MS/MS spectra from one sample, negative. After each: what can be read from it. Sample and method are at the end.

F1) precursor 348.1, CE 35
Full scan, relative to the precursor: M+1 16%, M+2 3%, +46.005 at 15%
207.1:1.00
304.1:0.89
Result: Tentatively Ampicillin, CC1(C)SC2C(NC(=O)C(N)c3ccccc3)C(=O)N2C1C(=O)O or a related isomer (C16H19N3O4S, [M-H]-). A better scan would help confirm this. (p = 0.56). Observed at 1991 s.
Candidates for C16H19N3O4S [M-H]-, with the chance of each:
- Ampicillin, CC1(C)SC2C(NC(=O)C(N)c3ccccc3)C(=O)N2C1C(=O)O (0.56)
- CC1(C)SC2CN(NC(=O)Cc3ccccc3)C(=O)N2C1C(=O)O (0.06)
- Penicillin T, CC1(C)SC2C(NC(=O)Cc3ccc(N)cc3)C(=O)N2C1C(=O)O (0.06)
- cephradine, CC1=C(C(=O)O)N2C(=O)C(NC(=O)C(N)C3=CCC=CC3)C2SC1 (0.04)
- not listed (0.28)

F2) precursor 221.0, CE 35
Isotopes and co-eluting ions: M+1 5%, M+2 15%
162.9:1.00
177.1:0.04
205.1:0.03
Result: Tentative composition C8H5Cl2O3-. The selected precursor is its M+2 isotope peak. Observed at 1992 s.

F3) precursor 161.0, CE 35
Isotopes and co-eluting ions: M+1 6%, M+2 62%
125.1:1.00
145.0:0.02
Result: Tentative composition C6H3Cl2O-. Possibly formed in the source. Observed at 1992 s.

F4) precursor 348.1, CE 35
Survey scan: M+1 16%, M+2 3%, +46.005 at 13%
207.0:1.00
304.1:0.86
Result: Tentatively Ampicillin, CC1(C)SC2C(NC(=O)C(N)c3ccccc3)C(=O)N2C1C(=O)O or a related isomer (C16H19N3O4S, [M-H]-). A better scan would help confirm this. (p = 0.56). Observed at 1993 s.
Candidates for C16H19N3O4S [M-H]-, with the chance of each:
- Ampicillin, CC1(C)SC2C(NC(=O)C(N)c3ccccc3)C(=O)N2C1C(=O)O (0.56)
- CC1(C)SC2CN(NC(=O)Cc3ccccc3)C(=O)N2C1C(=O)O (0.06)
- Penicillin T, CC1(C)SC2C(NC(=O)Cc3ccc(N)cc3)C(=O)N2C1C(=O)O (0.06)
- cephradine, CC1=C(C(=O)O)N2C(=O)C(NC(=O)C(N)C3=CCC=CC3)C2SC1 (0.04)
- not listed (0.28)

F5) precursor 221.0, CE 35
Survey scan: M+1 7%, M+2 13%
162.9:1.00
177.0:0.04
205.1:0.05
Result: Reads as inorganic or metal-containing ion. A better scan would help confirm this. (p = 0.78). Observed at 1994 s.

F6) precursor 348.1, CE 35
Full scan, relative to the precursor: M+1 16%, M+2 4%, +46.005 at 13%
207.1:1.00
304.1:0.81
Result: Tentative composition C16H18N3O4S-. A better scan would help confirm this. Observed at 1995 s.

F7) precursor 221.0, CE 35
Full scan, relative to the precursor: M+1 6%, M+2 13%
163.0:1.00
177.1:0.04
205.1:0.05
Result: Tentative composition C8H5Cl2O3-. The selected precursor is its M+2 isotope peak. Observed at 1995 s.

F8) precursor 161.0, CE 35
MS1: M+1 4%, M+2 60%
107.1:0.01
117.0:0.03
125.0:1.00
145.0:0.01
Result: Tentative composition C6H3Cl2O-. A better scan would help confirm this. Observed at 1996 s.

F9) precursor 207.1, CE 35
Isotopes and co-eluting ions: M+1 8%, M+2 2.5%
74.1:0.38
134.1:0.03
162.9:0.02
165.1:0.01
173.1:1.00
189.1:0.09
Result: Tentative composition C10H11N2OS-. Possibly formed in the source. Observed at 1996 s.

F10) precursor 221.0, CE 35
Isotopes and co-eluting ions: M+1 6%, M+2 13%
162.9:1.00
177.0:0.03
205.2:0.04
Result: Composition C8H5Cl2O3-; not identified further. The selected precursor is its M+2 isotope peak. Observed at 1997 s.

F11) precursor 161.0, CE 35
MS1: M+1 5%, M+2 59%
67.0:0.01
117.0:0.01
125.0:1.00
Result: Tentative composition C6H3Cl2O-. A better scan would help confirm this. Observed at 1997 s.

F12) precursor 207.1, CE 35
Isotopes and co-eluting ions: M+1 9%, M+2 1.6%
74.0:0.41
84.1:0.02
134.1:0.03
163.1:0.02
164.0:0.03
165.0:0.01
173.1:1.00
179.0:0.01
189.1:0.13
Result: Tentative composition C10H11N2OS-. Possibly formed in the source. Observed at 1998 s.

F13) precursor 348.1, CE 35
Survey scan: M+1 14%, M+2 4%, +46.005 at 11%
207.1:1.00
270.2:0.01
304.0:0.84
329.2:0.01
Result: Tentatively Ampicillin, CC1(C)SC2C(NC(=O)C(N)c3ccccc3)C(=O)N2C1C(=O)O or a related isomer (C16H19N3O4S, [M-H]-). A better scan would help confirm this. (p = 0.56). Observed at 1998 s.
Candidates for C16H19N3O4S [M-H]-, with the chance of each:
- Ampicillin, CC1(C)SC2C(NC(=O)C(N)c3ccccc3)C(=O)N2C1C(=O)O (0.56)
- CC1(C)SC2CN(NC(=O)Cc3ccccc3)C(=O)N2C1C(=O)O (0.06)
- Penicillin T, CC1(C)SC2C(NC(=O)Cc3ccc(N)cc3)C(=O)N2C1C(=O)O (0.06)
- cephradine, CC1=C(C(=O)O)N2C(=O)C(NC(=O)C(N)C3=CCC=CC3)C2SC1 (0.04)
- not listed (0.28)

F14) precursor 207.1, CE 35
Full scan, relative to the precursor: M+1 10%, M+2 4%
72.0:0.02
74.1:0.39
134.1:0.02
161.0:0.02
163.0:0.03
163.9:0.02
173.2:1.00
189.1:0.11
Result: Tentative composition C10H11N2OS-. Possibly formed in the source. Observed at 1999 s.

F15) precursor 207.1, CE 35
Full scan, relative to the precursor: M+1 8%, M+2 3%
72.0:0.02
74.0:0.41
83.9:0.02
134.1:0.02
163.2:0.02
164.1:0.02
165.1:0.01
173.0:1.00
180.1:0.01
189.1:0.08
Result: Tentative composition C10H11N2OS-. Possibly formed in the source. Observed at 2001 s.

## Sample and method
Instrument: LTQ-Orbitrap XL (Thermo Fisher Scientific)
Run details: blank injection
Project: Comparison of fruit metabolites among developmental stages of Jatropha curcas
